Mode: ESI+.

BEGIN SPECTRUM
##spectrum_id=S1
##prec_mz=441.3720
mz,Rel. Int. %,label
95.0852,5,C7H11+
107.0859,4,C8H11+
109.1015,10,C8H13+
121.1014,7,
123.1156,4,
137.1302,3,
149.1313,6,
161.1301,4,
163.1500,4,
177.1616,8,
187.1478,5,C14H19+
189.1649,7,
191.1781,7,
203.1801,4,
207.1778,3,
215.1788,4,C16H23+
217.1947,4,C16H25+
219.1400,4,C14H19O2+
381.2991,9,
407.3555,6,
422.3488,3,
423.3562,7,
423.3654,7,C30H47O+ loss of H2O
425.3425,5,C29H45O2+ loss of CH4
425.3753,6,
427.3570,6,C29H47O2+ loss of CH2
439.3582,16,
441.3710,100,precursor
END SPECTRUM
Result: Ion C30H49O2+, likely [M+H]+ of C30H48O2; structure open. Class: Prenol lipids. Elutes at 655 s.

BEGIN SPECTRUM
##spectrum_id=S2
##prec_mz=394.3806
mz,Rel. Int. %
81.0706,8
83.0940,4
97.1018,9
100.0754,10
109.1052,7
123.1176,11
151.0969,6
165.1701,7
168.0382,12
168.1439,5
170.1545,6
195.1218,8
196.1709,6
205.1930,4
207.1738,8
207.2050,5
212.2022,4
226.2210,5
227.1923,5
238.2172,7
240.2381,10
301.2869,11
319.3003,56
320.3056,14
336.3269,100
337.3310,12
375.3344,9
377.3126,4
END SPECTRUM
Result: Low-mass fragments fit 168.0382 C6H6N3O3+, 97.1018 C7H13+, 81.0706 C6H9+. Candidate ion formulas, none certain: C24H48N3O+ (score 0.18, explains 72%). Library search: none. Elutes at 677 s.

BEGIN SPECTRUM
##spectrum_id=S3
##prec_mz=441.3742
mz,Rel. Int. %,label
95.0846,5,C7H11+
107.0854,3,C8H11+
109.1005,10,C8H13+
121.0992,3,
123.1160,3,
133.1001,3,C10H13+
135.1158,4,
149.1309,7,
163.1462,5,
165.0903,3,C10H13O2+
175.1478,6,C13H19+
177.1638,7,
187.1490,4,C14H19+
189.1681,4,
191.1794,4,
201.1634,4,C15H21+
215.1776,3,C16H23+
217.1955,5,C16H25+
381.3002,7,
407.3666,3,
409.3423,5,C29H45O+ loss of CH4O
421.3461,6,
422.3470,3,
423.3635,7,C30H47O+ loss of H2O
425.3771,9,
427.3584,5,C29H47O2+ loss of CH2
439.3528,15,
441.3713,100,precursor
END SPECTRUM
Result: Composition C30H49O2+; not identified further. Elutes at 656 s.

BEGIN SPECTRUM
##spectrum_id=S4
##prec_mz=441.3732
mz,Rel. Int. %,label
95.0862,4,C7H11+
107.0849,6,C8H11+
109.1011,8,C8H13+
123.1166,3,
133.1013,6,C10H13+
135.1167,5,
147.1178,4,C11H15+
149.1315,6,
163.1479,7,
173.1342,3,C13H17+
177.1660,7,
187.1500,6,C14H19+
189.1638,6,
191.1797,8,
215.1779,3,C16H23+
217.1933,7,C16H25+
219.1389,4,C14H19O2+
381.2974,9,
382.3018,3,
421.3487,7,
423.3582,15,C30H47O+ loss of H2O
424.3701,4,
425.3462,4,
425.3567,5,
425.3693,4,
427.3535,5,C29H47O2+ loss of CH2
439.3543,22,
441.3714,100,precursor
END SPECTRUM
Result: Ion C30H49O2+, likely [M+H]+ of C30H48O2; structure open. Elutes at 654 s.

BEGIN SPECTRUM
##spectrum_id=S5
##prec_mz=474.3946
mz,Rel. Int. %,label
125.0972,6,C8H13O+
147.1157,4,C11H15+
149.1319,5,
161.1309,6,C12H17+
175.1460,7,C13H19+
177.1639,5,
189.1627,23,
191.1786,15,
203.1800,8,
205.1929,7,C15H25+
213.0748,4,
217.1933,12,C16H25+
231.1718,8,C16H23O+
233.1891,6,C16H25O+
249.1817,4,C16H25O2+
317.2769,7,
421.3425,26,C30H45O+ loss of 2 H2O + NH3
422.3509,4,
423.3554,7,
437.3375,7,
439.3543,100,C30H47O2+ loss of H2O + NH3
440.3596,33,
441.3708,17,
455.3513,21,
456.3553,8,
457.3647,32,C30H49O3+ loss of NH3
458.3661,14,
474.3914,9,precursor
END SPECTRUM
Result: Composition C30H52NO3+; not identified further. This scan alone may not settle the call. Elutes at 673 s.

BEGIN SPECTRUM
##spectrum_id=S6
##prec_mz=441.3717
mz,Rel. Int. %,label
95.0840,4,C7H11+
109.1004,9,C8H13+
123.1163,3,
135.1155,5,
137.1317,3,
149.1324,5,
159.1176,3,C12H15+
173.1314,4,C13H17+
175.1452,4,
177.1652,5,
187.1474,4,C14H19+
189.1616,4,
191.1441,4,C13H19O+
191.1765,6,
203.1793,6,
217.1923,3,C16H25+
219.1350,5,C14H19O2+
381.2943,9,
382.3025,4,
421.3441,6,
422.3471,3,
423.3216,3,
423.3611,8,C30H47O+ loss of H2O
424.3680,5,
425.3745,3,
427.3540,5,C29H47O2+ loss of CH2
439.3559,23,
441.3716,100,precursor
END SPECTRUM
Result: Composition C30H49O2+; not identified further. Elutes at 654 s.

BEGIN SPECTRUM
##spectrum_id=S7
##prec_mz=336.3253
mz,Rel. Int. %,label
81.0712,11,C6H9+
83.0853,7,C6H11+
95.0847,21,C7H11+
97.0667,12,
97.1009,10,C7H13+
107.0850,11,C8H11+
111.0802,10,C7H11O+
111.1187,6,
114.0948,12,
133.1043,10,
137.1317,10,
140.1121,7,
142.1227,10,C8H16NO+
147.1206,7,
149.1297,10,
151.1497,12,C11H19+
153.1296,8,
156.1387,9,C9H18NO+
161.1284,10,
170.1514,7,
184.1700,9,C11H22NO+
212.2002,9,C13H26NO+
240.2316,8,C15H30NO+ loss of C7H12
254.2462,6,C16H32NO+ loss of C6H10
301.2849,18,C22H37+ loss of H2O + NH3
319.2985,100,C22H39O+ loss of NH3
320.3014,23,
336.3262,62,precursor
END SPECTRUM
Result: Best ion formula, uncertain: C22H42NO+. Elutes at 674 s.

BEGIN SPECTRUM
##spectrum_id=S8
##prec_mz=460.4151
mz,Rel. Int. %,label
109.1013,6,C8H13+
149.1333,4,
163.1497,4,
165.0907,100,C10H13O2+
166.0938,14,
175.1493,4,C13H19+
177.1620,7,
179.1050,4,C11H15O2+
189.1638,4,
191.1791,8,
203.1784,10,
205.1242,13,C13H17O2+
217.1944,18,C16H25+
218.1976,5,
233.1544,6,C15H21O2+
235.2070,7,C16H27O+
407.3659,27,C30H47+ loss of 2 H2O + NH3
408.3677,7,
423.3259,12,
424.3309,5,
425.3769,37,C30H49O+ loss of H2O + NH3
426.3821,10,
427.3849,4,
441.3394,10,
441.3644,8,
442.3401,4,
443.3874,40,C30H51O2+ loss of NH3
444.3896,14,
END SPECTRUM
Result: Best ion formula, uncertain: C30H54NO2+. Elutes at 659 s.

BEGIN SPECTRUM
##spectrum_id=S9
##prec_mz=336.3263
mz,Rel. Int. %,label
81.0703,25,C6H9+
83.0854,18,C6H11+
95.0858,20,C7H11+
97.1014,14,C7H13+
107.0874,9,
109.1011,21,C8H13+
111.1168,9,C8H15+
123.1157,14,
125.1317,7,C9H17+
128.1069,8,C7H14NO+
133.0998,9,C10H13+
135.1177,8,
142.1245,9,
147.1140,9,
149.1313,11,
151.1486,9,C11H19+
153.1278,8,C10H17O+
163.1489,9,
165.1603,8,
170.1555,11,C10H20NO+
179.1775,12,C13H23+
219.2092,8,C16H27+
263.2360,7,C18H31O+ loss of C4H11N
301.2898,30,C22H37+ loss of H2O + NH3
302.2929,10,
319.2993,100,C22H39O+ loss of NH3
320.3040,34,
336.3258,65,precursor
END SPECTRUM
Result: Best ion formula, uncertain: C22H42NO+. Elutes at 677 s.

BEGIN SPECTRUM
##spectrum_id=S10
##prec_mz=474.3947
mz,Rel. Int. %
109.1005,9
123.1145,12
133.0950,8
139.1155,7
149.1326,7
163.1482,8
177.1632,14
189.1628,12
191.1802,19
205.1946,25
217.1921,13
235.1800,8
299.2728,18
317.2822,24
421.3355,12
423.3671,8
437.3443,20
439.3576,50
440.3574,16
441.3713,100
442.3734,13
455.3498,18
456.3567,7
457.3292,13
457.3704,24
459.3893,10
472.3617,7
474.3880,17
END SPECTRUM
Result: Composition C30H52NO3+; not identified further. Elutes at 661 s.

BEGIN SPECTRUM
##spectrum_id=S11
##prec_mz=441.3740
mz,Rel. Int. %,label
95.0856,5,C7H11+
107.0848,3,C8H11+
109.1002,5,C8H13+
121.1027,5,
123.1157,3,
135.1146,3,
137.1313,3,
147.1175,3,C11H15+
149.1316,7,
161.1304,4,C12H17+
163.1477,5,
175.1463,4,C13H19+
177.1612,4,
187.1464,4,C14H19+
189.1655,6,
191.1778,5,
203.1779,6,
205.1945,4,C15H25+
215.1790,3,C16H23+
217.1966,5,C16H25+
381.2972,5,
407.3679,4,
422.3491,3,
423.3576,7,C30H47O+ loss of H2O
425.3742,10,
427.3559,4,C29H47O2+ loss of CH2
439.3551,10,
441.3709,100,precursor
END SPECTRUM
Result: Composition C30H49O2+; not identified further. Elutes at 657 s.

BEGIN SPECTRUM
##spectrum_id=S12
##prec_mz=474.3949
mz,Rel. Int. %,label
109.1003,19,C8H13+
121.0997,19,
123.1173,14,
149.1329,20,
177.1669,15,
189.1650,16,
191.1777,29,
201.1624,11,C15H21+
203.1820,18,
205.1952,30,C15H25+
217.1981,17,
219.2125,12,C16H27+
233.1873,11,C16H25O+
235.1722,16,
317.2823,15,C22H37O+
421.3502,13,C30H45O+ loss of 2 H2O + NH3
423.3606,20,
437.3401,24,
439.3569,87,C30H47O2+ loss of H2O + NH3
440.3586,34,
441.3708,100,
442.3790,29,
455.3509,29,
456.3541,22,
457.3665,59,C30H49O3+ loss of NH3
458.3698,19,
459.3805,21,
474.3919,29,precursor
END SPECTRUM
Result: Ion C30H52NO3+, likely [M+NH4]+ of C30H48O3; structure open. Elutes at 659 s.

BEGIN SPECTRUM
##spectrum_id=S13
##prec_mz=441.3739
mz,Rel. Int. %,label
95.0867,4,C7H11+
109.1017,6,C8H13+
123.1164,5,
135.1166,4,
137.1312,3,
149.1322,8,
161.1332,6,C12H17+
163.1485,3,
165.0919,6,C10H13O2+
175.1478,4,C13H19+
177.1624,6,
189.1630,6,
191.1786,10,
201.1637,4,C15H21+
203.1813,4,
205.1932,3,C15H25+
215.1793,3,C16H23+
217.1955,5,C16H25+
381.2997,4,
407.3648,4,
409.3454,3,C29H45O+ loss of CH4O
421.3433,3,
423.3256,4,
423.3558,5,
425.3774,13,
426.3828,4,
439.3535,10,
441.3707,100,precursor
END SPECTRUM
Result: Composition C30H49O2+; not identified further. Elutes at 657 s.

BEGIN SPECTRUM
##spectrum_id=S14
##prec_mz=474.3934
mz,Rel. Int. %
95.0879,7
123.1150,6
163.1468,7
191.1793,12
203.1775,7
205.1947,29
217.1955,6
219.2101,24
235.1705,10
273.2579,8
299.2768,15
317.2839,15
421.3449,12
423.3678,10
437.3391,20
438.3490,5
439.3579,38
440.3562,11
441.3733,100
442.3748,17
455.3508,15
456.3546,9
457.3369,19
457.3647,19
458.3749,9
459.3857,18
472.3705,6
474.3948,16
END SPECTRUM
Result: Composition C30H52NO3+; not identified further. Elutes at 662 s.

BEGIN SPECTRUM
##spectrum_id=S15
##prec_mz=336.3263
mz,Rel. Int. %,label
81.0708,9,C6H9+
93.0718,7,
95.0842,19,C7H11+
97.1001,6,C7H13+
107.0832,6,
109.1010,6,C8H13+
111.1181,6,C8H15+
114.0905,10,C6H12NO+
123.1172,11,
125.1323,7,C9H17+
128.1052,6,C7H14NO+
133.1035,6,
137.1326,12,
149.1310,8,
151.1504,8,
153.1240,7,
170.1521,9,C10H20NO+
175.1532,9,
179.1498,8,
184.1692,8,C11H22NO+
198.1814,8,
219.2099,7,C16H27+
254.2524,12,
301.2901,34,C22H37+ loss of H2O + NH3
302.2911,9,
319.2993,100,C22H39O+ loss of NH3
320.3063,25,
336.3271,61,precursor
END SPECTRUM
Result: Best ion formula, uncertain: C22H42NO+. Elutes at 678 s.

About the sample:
Species: Euphorbia platyclada
MS platform: Maxis II q-TOF
Preparation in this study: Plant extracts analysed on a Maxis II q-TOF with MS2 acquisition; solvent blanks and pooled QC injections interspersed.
Material: stem
Data set: Various plant parts
